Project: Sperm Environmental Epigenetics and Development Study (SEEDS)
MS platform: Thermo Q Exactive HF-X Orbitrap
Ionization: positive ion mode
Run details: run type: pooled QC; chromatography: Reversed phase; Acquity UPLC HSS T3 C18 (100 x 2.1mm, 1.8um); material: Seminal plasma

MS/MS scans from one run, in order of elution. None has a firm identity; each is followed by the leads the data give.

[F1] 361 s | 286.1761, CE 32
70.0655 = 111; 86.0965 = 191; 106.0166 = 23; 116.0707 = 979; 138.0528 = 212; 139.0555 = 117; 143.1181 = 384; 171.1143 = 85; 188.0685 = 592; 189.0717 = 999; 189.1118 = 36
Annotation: C13H24N3O4+; most likely C13H23N3O4 as [M+H]+. No structure assigned. The spectrum may be mixed.

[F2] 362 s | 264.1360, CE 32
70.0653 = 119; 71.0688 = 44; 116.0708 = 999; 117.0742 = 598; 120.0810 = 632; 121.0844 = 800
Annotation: Low-mass fragments fit 120.0810 C8H10N+, 116.0708 C5H10NO2+, 70.0653 C4H8N+. Commonly read as 120.0810 (phenylalanine immonium), though other structures fit. The spectrum may be mixed.

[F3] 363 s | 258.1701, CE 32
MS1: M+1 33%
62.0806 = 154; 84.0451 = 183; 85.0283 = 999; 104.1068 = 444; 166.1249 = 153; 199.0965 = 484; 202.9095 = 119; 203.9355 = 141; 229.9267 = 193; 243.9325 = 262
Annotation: Losses from the precursor: C3H9N to 199.0965. Tentative formulas, best first: C13H24NO4+ (score 0.52, explains 45%). If C13H24NO4+: fragments: 199.0965 C10H15O4+, 104.1068 C5H14NO+, 85.0283 C4H5O2+, 84.0451 C4H6NO+.

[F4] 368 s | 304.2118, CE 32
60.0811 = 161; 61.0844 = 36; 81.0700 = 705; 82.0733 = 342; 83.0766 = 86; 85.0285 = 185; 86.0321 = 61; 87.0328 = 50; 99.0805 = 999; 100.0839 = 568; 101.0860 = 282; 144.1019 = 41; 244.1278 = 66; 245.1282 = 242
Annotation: Low-mass fragments fit 99.0805 C6H11O+, 85.0285 C4H5O2+, 81.0700 C6H9+, 60.0811 C3H10N+. Commonly read as 85.0285 (the acylcarnitine marker), though other structures fit. The spectrum may be mixed.

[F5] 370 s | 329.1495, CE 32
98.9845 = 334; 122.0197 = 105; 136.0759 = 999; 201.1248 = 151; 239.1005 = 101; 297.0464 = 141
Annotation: C18H21N2O4+; most likely C18H20N2O4 as [M+H]+. No structure assigned.
Fragment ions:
- 136.0759 C8H10NO+

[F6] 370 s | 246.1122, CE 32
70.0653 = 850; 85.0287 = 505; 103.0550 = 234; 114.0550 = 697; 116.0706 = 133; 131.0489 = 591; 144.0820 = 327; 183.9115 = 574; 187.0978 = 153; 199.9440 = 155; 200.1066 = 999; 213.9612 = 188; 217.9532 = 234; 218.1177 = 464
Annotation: Losses from the precursor: CO to 218.1177, CH2O2 to 200.1066. Low-mass fragments fit 114.0550 C5H8NO2+, 85.0287 C4H5O2+, 70.0653 C4H8N+. Commonly read as 70.0653 (proline immonium), though other structures fit. The spectrum may be mixed.

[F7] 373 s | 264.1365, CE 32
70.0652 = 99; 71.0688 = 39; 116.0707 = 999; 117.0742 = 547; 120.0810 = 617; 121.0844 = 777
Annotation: Low-mass fragments fit 120.0810 C8H10N+, 116.0707 C5H10NO2+, 70.0652 C4H8N+. Commonly read as 120.0810 (phenylalanine immonium), though other structures fit. The spectrum may be mixed.

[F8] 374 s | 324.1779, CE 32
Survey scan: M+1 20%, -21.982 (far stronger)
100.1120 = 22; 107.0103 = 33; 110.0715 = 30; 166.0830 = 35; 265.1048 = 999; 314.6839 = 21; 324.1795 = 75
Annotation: Likely the lipid CAR 8:1;O (C15H27NO5, [M+Na]+).
Fragment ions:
- 324.1795 C15H27NNaO5+ (precursor)
- 265.1048 C12H18NaO5+ (C3H9N lost)

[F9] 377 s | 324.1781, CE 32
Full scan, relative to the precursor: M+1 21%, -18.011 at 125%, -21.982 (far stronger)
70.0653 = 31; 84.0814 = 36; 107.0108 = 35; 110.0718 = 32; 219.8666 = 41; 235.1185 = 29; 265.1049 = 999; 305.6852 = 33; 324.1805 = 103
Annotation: Likely the lipid CAR 8:1;O (C15H27NO5, [M+Na]+). A better scan would help confirm this.
Fragment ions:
- 324.1805 C15H27NNaO5+ (precursor)
- 265.1049 C12H18NaO5+ (C3H9N lost)

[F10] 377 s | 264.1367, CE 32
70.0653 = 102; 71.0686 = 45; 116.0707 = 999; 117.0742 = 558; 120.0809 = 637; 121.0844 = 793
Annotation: Low-mass fragments fit 120.0809 C8H10N+, 116.0707 C5H10NO2+, 70.0653 C4H8N+. Commonly read as 120.0809 (phenylalanine immonium), though other structures fit. The spectrum may be mixed.

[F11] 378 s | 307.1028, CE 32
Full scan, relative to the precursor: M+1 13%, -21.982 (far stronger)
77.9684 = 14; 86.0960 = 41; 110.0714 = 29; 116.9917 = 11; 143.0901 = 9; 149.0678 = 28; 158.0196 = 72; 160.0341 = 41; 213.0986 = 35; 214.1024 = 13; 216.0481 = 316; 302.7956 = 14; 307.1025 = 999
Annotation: Low-mass fragments fit 110.0714 C5H8N3+, 86.0960 C5H12N+.

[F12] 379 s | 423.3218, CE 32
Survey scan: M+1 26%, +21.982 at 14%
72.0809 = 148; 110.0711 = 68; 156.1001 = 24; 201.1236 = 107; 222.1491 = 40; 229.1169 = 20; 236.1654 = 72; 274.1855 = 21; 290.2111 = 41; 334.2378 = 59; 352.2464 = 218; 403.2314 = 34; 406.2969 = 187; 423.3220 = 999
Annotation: Composition C24H43N2O4+; not identified further.
Fragment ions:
- 423.3220 C24H43N2O4+ (precursor)
- 406.2969 C24H40NO4+ (NH3 lost)
- 334.2378 C20H32NO3+ (C4H11NO lost)
- 290.2111 C18H28NO2+
- 236.1654 C14H22NO2+
- 222.1491 C13H20NO2+
- 201.1236 C9H17N2O3+
- 72.0809 C4H10N+

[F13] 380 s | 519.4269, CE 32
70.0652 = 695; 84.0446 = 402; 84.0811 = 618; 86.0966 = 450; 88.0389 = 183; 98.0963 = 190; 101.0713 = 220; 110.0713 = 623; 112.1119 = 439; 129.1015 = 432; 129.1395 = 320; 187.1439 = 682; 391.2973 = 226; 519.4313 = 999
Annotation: Tentative formulas, best first: C30H55N4O3+ (score 0.53, explains 82%). Top candidate: [M+H]+ of C30H54N4O3. If C30H55N4O3+: fragment formulas: 391.2973 C23H39N2O3+, 187.1439 C9H19N2O2+, 129.1395 C7H17N2+, 129.1015 C6H13N2O+, 112.1119 C7H14N+, 110.0713 C5H8N3+, 101.0713 C4H9N2O+, 98.0963 C6H12N+, 88.0389 C3H6NO2+, 86.0966 C5H12N+, 84.0811 C5H10N+, 84.0446 C4H6NO+, 70.0652 C4H8N+. The spectrum may be mixed.

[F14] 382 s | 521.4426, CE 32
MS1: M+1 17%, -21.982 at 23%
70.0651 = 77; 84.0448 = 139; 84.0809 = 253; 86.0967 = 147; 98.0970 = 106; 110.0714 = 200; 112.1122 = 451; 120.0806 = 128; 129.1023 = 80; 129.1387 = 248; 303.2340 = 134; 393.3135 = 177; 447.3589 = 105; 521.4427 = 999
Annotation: Low-mass fragments fit 129.1387 C7H17N2+, 129.1023 C6H13N2O+, 120.0806 C8H10N+, 112.1122 C7H14N+, 110.0714 C5H8N3+, 98.0970 C6H12N+, 86.0967 C5H12N+, 84.0809 C5H10N+, 84.0448 C4H6NO+, 70.0651 C4H8N+. Commonly read as 120.0806 (phenylalanine immonium), 110.0714 (histidine immonium), 86.0967 (leucine or isoleucine immonium), though other structures fit. Tentative formulas, best first: C30H57N4O3+ (score 0.34, explains 76%).

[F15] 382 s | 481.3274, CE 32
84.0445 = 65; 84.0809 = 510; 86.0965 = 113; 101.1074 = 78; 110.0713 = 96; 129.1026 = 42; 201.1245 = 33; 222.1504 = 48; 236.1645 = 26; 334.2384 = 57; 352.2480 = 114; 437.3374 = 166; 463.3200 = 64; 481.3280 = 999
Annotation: Best ion formula, uncertain: C26H45N2O6+. The spectrum may be mixed.
Fragment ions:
- 481.3280 C26H45N2O6+ (precursor)
- 437.3374 C25H45N2O4+ (CO2 lost)
- 352.2480 C20H34NO4+
- 334.2384 C20H32NO3+
- 236.1645 C14H22NO2+
- 201.1245 C9H17N2O3+
- 129.1026 C6H13N2O+
- 101.1074 C5H13N2+
- 86.0965 C5H12N+
- 84.0809 C5H10N+
- 84.0445 C4H6NO+

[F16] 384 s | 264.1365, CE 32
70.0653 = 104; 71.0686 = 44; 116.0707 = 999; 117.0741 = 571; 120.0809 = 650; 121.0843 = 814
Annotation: Low-mass fragments fit 120.0809 C8H10N+, 116.0707 C5H10NO2+, 70.0653 C4H8N+. Commonly read as 120.0809 (phenylalanine immonium), though other structures fit. The spectrum may be mixed.

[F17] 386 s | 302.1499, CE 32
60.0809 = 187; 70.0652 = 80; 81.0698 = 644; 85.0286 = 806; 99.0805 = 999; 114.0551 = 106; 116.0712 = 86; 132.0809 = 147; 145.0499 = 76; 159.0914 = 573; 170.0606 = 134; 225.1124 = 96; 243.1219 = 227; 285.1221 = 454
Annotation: [M+H]+ of C16H19N3O3; probably trp-pro, NC(Cc1c[nH]c2ccccc12)C(=O)N1CCCC1C(=O)O or a near isomer. Likely class: Carboxylic acids and derivatives. The spectrum may be mixed.
Fragment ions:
- 170.0606 C11H8NO+
- 159.0914 C10H11N2+
- 132.0809 C9H10N+
- 116.0712 C5H10NO2+
- 114.0551 C5H8NO2+
- 99.0805 C6H11O+
- 85.0286 C4H5O2+
- 81.0698 C6H9+
- 70.0652 C4H8N+
- 60.0809 C3H10N+
Structure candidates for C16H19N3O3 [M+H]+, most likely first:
- trp-pro, NC(Cc1c[nH]c2ccccc12)C(=O)N1CCCC1C(=O)O 0.38
- other 0.62

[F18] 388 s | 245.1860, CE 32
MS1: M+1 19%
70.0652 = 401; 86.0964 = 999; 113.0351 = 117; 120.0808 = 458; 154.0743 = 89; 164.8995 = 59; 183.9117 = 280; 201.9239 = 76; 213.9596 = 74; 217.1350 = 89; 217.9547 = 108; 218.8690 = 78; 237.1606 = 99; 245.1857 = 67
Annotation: C12H25N2O3+; most likely C12H24N2O3 as [M+H]+. No structure assigned.
Fragment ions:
- 245.1857 C12H25N2O3+ (precursor)
- 120.0808 C8H10N+
- 113.0351 C4H5N2O2+
- 86.0964 C5H12N+
- 70.0652 C4H8N+

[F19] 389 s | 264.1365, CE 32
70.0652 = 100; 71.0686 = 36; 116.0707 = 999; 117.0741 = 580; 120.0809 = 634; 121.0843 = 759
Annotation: Low-mass fragments fit 120.0809 C8H10N+, 116.0707 C5H10NO2+, 70.0652 C4H8N+. Commonly read as 120.0809 (phenylalanine immonium), though other structures fit. The spectrum may be mixed.

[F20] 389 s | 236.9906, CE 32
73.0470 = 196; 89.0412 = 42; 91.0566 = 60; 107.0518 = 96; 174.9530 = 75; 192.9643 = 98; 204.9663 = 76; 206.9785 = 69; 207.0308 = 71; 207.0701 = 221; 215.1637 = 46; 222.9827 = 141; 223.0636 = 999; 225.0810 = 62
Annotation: Reads as siloxane background ion. The spectrum may be mixed.

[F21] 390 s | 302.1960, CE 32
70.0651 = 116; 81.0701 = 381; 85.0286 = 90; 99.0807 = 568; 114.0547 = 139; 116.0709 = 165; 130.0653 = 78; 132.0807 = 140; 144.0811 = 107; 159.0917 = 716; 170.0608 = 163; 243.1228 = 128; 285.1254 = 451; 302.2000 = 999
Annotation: Low-mass fragments fit 159.0917 C10H11N2+, 116.0709 C5H10NO2+, 114.0547 C5H8NO2+, 99.0807 C6H11O+, 85.0286 C4H5O2+, 81.0701 C6H9+, 70.0651 C4H8N+. Commonly read as 159.0917 (tryptophan immonium), 70.0651 (proline immonium), though other structures fit. The spectrum may be mixed.

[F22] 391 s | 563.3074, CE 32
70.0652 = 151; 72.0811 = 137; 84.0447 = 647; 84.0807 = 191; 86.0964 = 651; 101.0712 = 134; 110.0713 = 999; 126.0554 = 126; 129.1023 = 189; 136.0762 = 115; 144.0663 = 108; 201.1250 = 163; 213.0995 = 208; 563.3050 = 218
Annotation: Best ion formula, uncertain: C28H43N4O8+. This ion alone may not settle the call. The spectrum may be mixed.
Fragment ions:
- 563.3050 C28H43N4O8+ (precursor)
- 213.0995 C10H15NO4+•
- 144.0663 C6H10NO3+
- 136.0762 C8H10NO+
- 129.1023 C6H13N2O+
- 126.0554 C6H8NO2+
- 110.0713 C5H8N3+
- 101.0712 C4H9N2O+
- 86.0964 C5H12N+
- 84.0807 C5H10N+
- 84.0447 C4H6NO+
- 72.0811 C4H10N+
- 70.0652 C4H8N+

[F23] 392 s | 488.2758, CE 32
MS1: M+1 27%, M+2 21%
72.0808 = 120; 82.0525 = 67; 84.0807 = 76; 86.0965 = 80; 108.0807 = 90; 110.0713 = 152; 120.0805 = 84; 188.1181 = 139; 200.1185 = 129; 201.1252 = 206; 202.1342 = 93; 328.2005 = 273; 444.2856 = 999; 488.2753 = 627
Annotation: Best ion formula, uncertain: C26H38N3O6+. This ion alone may not settle the call.
Fragment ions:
- 488.2753 C26H38N3O6+ (precursor)
- 444.2856 C25H38N3O4+ (CO2 lost)
- 328.2005 C16H28N2O5+•
- 202.1342 C12H16N3+
- 201.1252 C12H15N3+•
- 200.1185 C12H14N3+
- 188.1181 C11H14N3+
- 120.0805 C8H10N+
- 110.0713 C5H8N3+
- 108.0807 C7H10N+
- 86.0965 C5H12N+
- 84.0807 C5H10N+
- 72.0808 C4H10N+

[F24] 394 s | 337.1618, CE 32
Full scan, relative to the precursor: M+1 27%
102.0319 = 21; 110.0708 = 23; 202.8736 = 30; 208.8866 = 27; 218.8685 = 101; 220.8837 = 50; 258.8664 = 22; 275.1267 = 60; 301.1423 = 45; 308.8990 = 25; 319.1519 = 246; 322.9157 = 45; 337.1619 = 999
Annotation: C16H26NaO6+; most likely C16H26O6 as [M+Na]+. No structure assigned.

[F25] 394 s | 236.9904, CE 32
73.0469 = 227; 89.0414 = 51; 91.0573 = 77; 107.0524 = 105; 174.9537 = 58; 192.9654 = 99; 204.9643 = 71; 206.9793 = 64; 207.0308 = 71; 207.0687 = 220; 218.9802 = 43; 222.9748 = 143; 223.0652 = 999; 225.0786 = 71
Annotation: Reads as siloxane background ion. The spectrum may be mixed.

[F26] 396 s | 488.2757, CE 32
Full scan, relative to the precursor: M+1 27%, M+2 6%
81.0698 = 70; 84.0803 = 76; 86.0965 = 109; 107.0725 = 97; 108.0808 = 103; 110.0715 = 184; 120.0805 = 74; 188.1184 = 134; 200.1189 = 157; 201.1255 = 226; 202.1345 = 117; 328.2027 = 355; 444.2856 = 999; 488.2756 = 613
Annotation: Best ion formula, uncertain: C26H38N3O6+. This ion alone may not settle the call.
Fragment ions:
- 488.2756 C26H38N3O6+ (precursor)
- 444.2856 C25H38N3O4+ (CO2 lost)
- 328.2027 C19H26N3O2+
- 202.1345 C12H16N3+
- 201.1255 C12H15N3+•
- 200.1189 C12H14N3+
- 188.1184 C11H14N3+
- 120.0805 C8H10N+
- 110.0715 C5H8N3+
- 108.0808 C7H10N+
- 86.0965 C5H12N+
- 84.0803 C5H10N+
- 81.0698 C6H9+

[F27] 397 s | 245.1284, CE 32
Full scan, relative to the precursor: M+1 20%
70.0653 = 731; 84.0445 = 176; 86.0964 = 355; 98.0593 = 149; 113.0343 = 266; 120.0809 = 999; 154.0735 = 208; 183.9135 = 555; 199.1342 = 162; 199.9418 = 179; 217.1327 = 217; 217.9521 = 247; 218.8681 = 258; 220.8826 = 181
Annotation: Losses from the precursor: CO to 217.1327. Low-mass fragments fit 120.0809 C8H10N+, 113.0343 C4H5N2O2+, 86.0964 C5H12N+, 84.0445 C4H6NO+, 70.0653 C4H8N+. Commonly read as 120.0809 (phenylalanine immonium), 86.0964 (leucine or isoleucine immonium), 84.0445 (glutamate or glutamine fragment), though other structures fit.

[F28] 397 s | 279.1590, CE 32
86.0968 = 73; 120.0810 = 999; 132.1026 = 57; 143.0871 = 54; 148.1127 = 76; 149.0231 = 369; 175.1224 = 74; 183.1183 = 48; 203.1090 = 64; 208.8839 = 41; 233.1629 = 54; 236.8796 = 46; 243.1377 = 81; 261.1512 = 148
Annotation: Low-mass fragments fit 148.1127 C10H14N+, 120.0810 C8H10N+, 86.0968 C5H12N+. Commonly read as 120.0810 (phenylalanine immonium), though other structures fit. The spectrum may be mixed.

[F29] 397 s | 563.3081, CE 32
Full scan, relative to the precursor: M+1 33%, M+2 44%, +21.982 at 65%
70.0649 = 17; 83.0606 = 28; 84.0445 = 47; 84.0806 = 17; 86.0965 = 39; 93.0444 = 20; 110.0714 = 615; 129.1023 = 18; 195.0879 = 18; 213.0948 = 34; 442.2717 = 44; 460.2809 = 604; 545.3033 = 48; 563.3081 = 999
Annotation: Low-mass fragments fit 110.0714 C5H8N3+, 86.0965 C5H12N+, 84.0445 C4H6NO+. Commonly read as 110.0714 (histidine immonium), though other structures fit. Tentative formulas, best first: C28H43N4O8+ (score 0.16, explains 88%).
